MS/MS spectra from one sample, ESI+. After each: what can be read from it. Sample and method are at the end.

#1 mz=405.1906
405.1915/100 = C22H29O7+ (precursor);
387.1847/41;
387.1362/36;
373.1239/26;
369.1699/31 = C22H25O5+;
359.1854/26 = C21H27O5+;
359.1473/30;
341.1754/41 = C21H25O4+;
341.1382/24 = C20H21O5+;
327.1595/25 = C20H23O4+;
313.1426/24 = C19H21O4+;
309.1487/22 = C20H21O3+;
299.1646/25 = C19H23O3+;
299.1283/30 = C18H19O4+;
281.1500/25;
281.1211/25;
267.1380/24 = C18H19O2+;
183.1168/24 = C14H15+
Identity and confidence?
Likely formula C22H28O7 ([M+H]+, ion C22H29O7+). Confidence 0.83. RT = 6.6 min

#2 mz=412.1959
395.1698/58 = C20H27O8+;
377.1582/100;
371.1451/21;
363.1434/46 = C19H23O7+;
359.1873/22;
359.1464/35;
349.1644/51 = C19H25O6+;
345.1334/38 = C19H21O6+;
335.1494/23 = C18H23O6+;
331.1541/50 = C19H23O5+;
317.1381/46 = C18H21O5+;
313.1436/20 = C19H21O4+;
303.1591/24 = C18H23O4+;
299.1276/34 = C18H19O4+;
289.1436/26 = C17H21O4+;
271.1332/35 = C17H19O3+;
243.1382/20 = C16H19O2+;
229.1225/22 = C15H17O2+
What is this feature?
Likely formula C20H26O8 ([M+NH4]+, ion C20H30NO8+). Confidence 0.97. RT = 6.7 min

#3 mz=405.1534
405.1521/100 = C21H25O8+ (precursor);
387.1828/15;
387.1336/8;
369.1699/9;
359.1870/10;
359.1469/7;
345.1705/8;
341.1750/12;
327.1597/10 = C20H23O4+;
313.1438/7 = C19H21O4+;
309.1487/8 = C20H21O3+;
299.1640/8 = C19H23O3+;
299.1273/7 = C18H19O4+;
281.1508/9;
281.1171/8 = C18H17O3+;
267.1379/9 = C18H19O2+;
253.1223/8 = C17H17O2+;
239.1434/7 = C17H19O+
Which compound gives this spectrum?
Ion formula probably C21H25O8+. May be an in-source fragment. Confidence 0.61. RT = 6.6 min

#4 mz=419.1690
419.1694/100 = C22H27O8+ (precursor);
401.1985/8;
401.1528/12;
387.1414/8;
383.1882/7;
373.1649/8 = C21H25O6+;
355.1925/9;
355.1545/6 = C21H23O5+;
341.1758/6;
341.1388/9 = C20H21O5+;
327.1604/7;
313.1444/7 = C19H21O4+;
295.1333/7 = C19H19O3+;
281.1538/6 = C19H21O2+;
267.1384/7 = C18H19O2+;
253.1229/7 = C17H17O2+;
225.1267/7 = C16H17O+;
211.1119/6 = C15H15O+
Annotation?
The ion is C22H27O8+. This scan alone may not settle the call. Confidence 0.95. RT = 6.7 min

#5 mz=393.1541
393.1522/100 = C20H25O8+ (precursor);
375.1814/28;
375.1423/21;
357.1704/17;
347.1861/15;
347.1482/16 = C19H23O6+;
329.1750/21;
329.1380/15 = C19H21O5+;
315.1591/22 = C19H23O4+;
315.1222/19 = C18H19O5+;
301.1437/17 = C18H21O4+;
297.1487/19 = C19H21O3+;
287.1282/17 = C17H19O4+;
269.1535/19 = C18H21O2+;
269.1175/18 = C17H17O3+;
255.1380/16 = C17H19O2+;
241.1225/18 = C16H17O2+;
227.1068/14 = C15H15O2+
Which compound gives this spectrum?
Ion formula probably C20H25O8+. Confidence 0.90. RT = 6.6 min

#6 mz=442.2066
425.1805/53 = C21H29O9+;
407.1682/100;
401.1559/42;
393.1540/68 = C20H25O8+;
389.1570/54;
379.1759/53 = C20H27O7+;
375.1440/59 = C20H23O7+;
365.1597/37 = C19H25O7+;
361.1649/60 = C20H25O6+;
357.1327/34 = C20H21O6+;
347.1491/67 = C19H23O6+;
329.1385/57 = C19H21O5+;
319.1544/34 = C18H23O5+;
315.1224/32 = C18H19O5+;
301.1436/44 = C18H21O4+;
287.1279/38;
269.1171/32;
255.1382/31
Best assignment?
Likely formula C21H28O9 ([M+NH4]+, ion C21H32NO9+). Confidence 0.96. RT = 6.7 min

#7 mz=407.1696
407.1688/100 = C21H27O8+ (precursor);
389.1975/12;
389.1549/25;
375.1436/13 = C20H23O7+;
371.1443/13;
361.1644/17 = C20H25O6+;
343.1543/18 = C20H23O5+;
329.1383/23 = C19H21O5+;
315.1587/13 = C19H23O4+;
311.1274/14 = C19H19O4+;
301.1436/20 = C18H21O4+;
297.1488/13 = C19H21O3+;
287.1279/13 = C17H19O4+;
283.1329/20 = C18H19O3+;
269.1172/14 = C17H17O3+;
255.1380/13 = C17H19O2+;
241.1225/14 = C16H17O2+;
227.1071/12 = C15H15O2+
Best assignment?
Likely formula C21H26O8 ([M+H]+, ion C21H27O8+). Confidence 0.92. RT = 6.6 min

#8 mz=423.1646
423.1628/100 = C21H27O9+ (precursor);
405.1991/19;
405.1441/18;
391.1325/16;
387.1819/16;
377.1584/17 = C20H25O7+;
345.1664/16;
345.1345/17;
327.1591/21 = C20H23O4+;
317.1383/16 = C18H21O5+;
313.1435/15 = C19H21O4+;
299.1640/17 = C19H23O3+;
299.1274/17 = C18H19O4+;
271.1326/17 = C17H19O3+;
257.1172/20 = C16H17O3+;
243.1382/17 = C16H19O2+;
215.1063/15 = C14H15O2+;
171.1165/16 = C13H15+
Which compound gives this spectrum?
Ion formula probably C21H27O9+. Confidence 0.72. RT = 6.6 min

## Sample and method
Source given for the study: environmental samples
Acquired on: Q Exactive
Study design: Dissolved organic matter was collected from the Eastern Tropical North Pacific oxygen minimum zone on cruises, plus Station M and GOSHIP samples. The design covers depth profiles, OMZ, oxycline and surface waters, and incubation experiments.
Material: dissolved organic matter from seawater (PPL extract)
Extract: solid phase extraction (PPL), methanol
Method: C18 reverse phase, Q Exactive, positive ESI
Data set: Lab ETNP 2017 and 2018
Keywords: DOM, marine metabolomes
Repository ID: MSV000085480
